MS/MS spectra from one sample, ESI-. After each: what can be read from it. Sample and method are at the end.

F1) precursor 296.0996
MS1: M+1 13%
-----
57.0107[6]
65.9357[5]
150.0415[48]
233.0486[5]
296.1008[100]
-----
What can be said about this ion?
Mass differences fit C6H10O4 to 150.0415. Ion C11H14N5O5-, likely [M-H]- of C11H15N5O5; structure open. RT 1.5 min. Collision energy 30.
Possible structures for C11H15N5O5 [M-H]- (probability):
  2-O-Methylguanosine, COC1C(O)C(CO)OC1n1cnc2c(=O)[nH]c(N)nc21, p=0.26
  CC1(O)C(O)C(CO)OC1n1cnc2c(N)[nH]c(=O)nc21, p=0.05
  CC1(O)C(CO)OC(n2cnc3c(=O)[nH]c(N)nc32)C1O, p=0.05
  CC1(CO)OC(n2cnc3c(=O)[nH]c(N)nc32)C(O)C1O, p=0.03
  something else, p=0.61

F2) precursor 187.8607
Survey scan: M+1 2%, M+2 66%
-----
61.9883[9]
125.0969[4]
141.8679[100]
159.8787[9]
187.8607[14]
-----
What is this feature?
Reads as inorganic or metal-containing ion. RT 1.5 min. Collision energy 30.

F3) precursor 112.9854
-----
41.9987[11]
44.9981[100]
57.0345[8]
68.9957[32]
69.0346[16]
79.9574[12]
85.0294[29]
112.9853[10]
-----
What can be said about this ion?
Mass differences fit CO2 to 68.9957. Ion C2F3O2-, likely [M-H]- of C2HF3O2; structure open. The spectrum may be mixed. RT 1.5 min. Collision energy 30.

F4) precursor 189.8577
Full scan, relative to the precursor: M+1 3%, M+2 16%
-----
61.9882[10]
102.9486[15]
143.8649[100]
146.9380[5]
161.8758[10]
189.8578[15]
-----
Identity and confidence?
Reads as inorganic or metal-containing ion. A better scan would help confirm this. RT 1.5 min. Collision energy 30.

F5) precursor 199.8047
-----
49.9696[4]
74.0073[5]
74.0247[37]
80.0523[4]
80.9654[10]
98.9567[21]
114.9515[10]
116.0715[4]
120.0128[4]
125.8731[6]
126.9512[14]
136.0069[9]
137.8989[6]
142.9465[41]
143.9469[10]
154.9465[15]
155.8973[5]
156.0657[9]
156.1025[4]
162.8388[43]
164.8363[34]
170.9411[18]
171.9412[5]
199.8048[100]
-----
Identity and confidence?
Reads as inorganic or metal-containing ion. The spectrum may be mixed. RT 1.5 min. Collision energy 30.

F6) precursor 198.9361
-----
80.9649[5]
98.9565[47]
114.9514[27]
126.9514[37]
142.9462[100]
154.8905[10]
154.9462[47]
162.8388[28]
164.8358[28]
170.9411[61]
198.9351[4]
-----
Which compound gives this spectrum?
Reads as inorganic or metal-containing ion. RT 1.5 min. Collision energy 30.

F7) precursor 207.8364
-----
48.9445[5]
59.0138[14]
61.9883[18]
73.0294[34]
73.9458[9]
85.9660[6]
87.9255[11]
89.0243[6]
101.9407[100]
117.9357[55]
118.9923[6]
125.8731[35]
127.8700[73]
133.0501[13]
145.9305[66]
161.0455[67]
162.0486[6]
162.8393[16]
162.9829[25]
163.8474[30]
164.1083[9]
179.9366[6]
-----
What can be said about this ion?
Reads as inorganic or metal-containing ion. The spectrum may be mixed. RT 1.5 min. Collision energy 30.

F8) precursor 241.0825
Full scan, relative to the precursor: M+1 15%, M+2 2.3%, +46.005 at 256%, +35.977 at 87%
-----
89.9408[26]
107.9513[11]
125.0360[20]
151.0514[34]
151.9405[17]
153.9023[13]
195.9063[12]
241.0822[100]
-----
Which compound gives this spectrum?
Peaks explained: 151.0514 C7H7N2O2-, 125.0360 C5H5N2O2-. [M-H]- of C10H14N2O5; best candidate, uncertain: Thymidine, Cc1cn(C2CC(O)C(CO)O2)c(=O)[nH]c1=O. RT 1.5 min. Collision energy 30.

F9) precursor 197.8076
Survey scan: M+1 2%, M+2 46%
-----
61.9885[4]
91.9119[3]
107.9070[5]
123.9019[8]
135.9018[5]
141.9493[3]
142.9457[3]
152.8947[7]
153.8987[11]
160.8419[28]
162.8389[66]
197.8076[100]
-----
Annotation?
Reads as inorganic or metal-containing ion. RT 1.6 min. Collision energy 30.

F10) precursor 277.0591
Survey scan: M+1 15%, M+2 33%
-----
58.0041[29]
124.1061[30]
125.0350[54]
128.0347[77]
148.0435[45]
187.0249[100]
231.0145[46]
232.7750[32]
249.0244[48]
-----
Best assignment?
[M+Cl]- of C10H14N2O5; best candidate, uncertain: Thymidine, Cc1cn(C2CC(O)C(CO)O2)c(=O)[nH]c1=O. Another ion of the same compound would help confirm this. RT 1.6 min. Collision energy 30.

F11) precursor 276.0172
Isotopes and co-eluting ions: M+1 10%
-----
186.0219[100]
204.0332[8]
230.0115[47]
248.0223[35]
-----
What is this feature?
Mass differences fit CO to 248.0223, CH2O2 to 230.0115. Main product ions: 248.0223 C8H10NO6S-, 230.0115 C8H8NO5S-, 204.0332 C7H10NO4S-, 186.0219 C7H8NO3S-. Ion formula probably C9H10NO7S-. RT 1.6 min. Collision energy 30.

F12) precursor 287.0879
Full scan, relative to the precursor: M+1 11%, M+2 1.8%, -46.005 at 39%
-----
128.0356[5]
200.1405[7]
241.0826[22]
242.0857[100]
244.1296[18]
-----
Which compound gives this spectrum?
Mass differences fit CH2O2 to 241.0826. Ion formula C11H15N2O7-; adduct and structure open. A better scan would help confirm this. Some main peaks are unassigned, so the spectrum may be mixed. RT 1.6 min. Collision energy 30.

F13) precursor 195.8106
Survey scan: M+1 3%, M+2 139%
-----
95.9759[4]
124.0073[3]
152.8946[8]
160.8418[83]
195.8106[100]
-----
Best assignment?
Reads as inorganic or metal-containing ion. A better scan would help confirm this. RT 1.6 min. Collision energy 30.

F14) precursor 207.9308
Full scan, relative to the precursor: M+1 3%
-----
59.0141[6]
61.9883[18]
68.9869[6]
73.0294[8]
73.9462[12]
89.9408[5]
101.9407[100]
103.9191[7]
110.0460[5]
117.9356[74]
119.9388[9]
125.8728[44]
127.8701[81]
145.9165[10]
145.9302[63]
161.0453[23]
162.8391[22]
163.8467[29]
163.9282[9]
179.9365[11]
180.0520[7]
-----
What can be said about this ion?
Reads as inorganic or metal-containing ion. RT 1.6 min. Collision energy 30.

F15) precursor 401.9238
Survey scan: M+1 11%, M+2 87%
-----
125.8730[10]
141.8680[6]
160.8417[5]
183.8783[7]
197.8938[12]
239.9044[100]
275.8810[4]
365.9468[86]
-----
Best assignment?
Reads as inorganic or metal-containing ion. RT 1.6 min. Collision energy 30.

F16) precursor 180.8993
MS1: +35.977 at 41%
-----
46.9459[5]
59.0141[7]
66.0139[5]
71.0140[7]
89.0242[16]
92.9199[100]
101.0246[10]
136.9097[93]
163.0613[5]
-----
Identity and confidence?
Reads as inorganic or metal-containing ion. RT 1.6 min. Collision energy 30.

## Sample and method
Organism or sample type: Mus musculus
MS platform: Thermo Orbitrap Exploris 120
Sample: material: ileal contents; treatment: saline control (gavage); strain: C57BL/6J; time: 8 weeks; dose: 0 mg/kg; extract: 80% methanol-water
Data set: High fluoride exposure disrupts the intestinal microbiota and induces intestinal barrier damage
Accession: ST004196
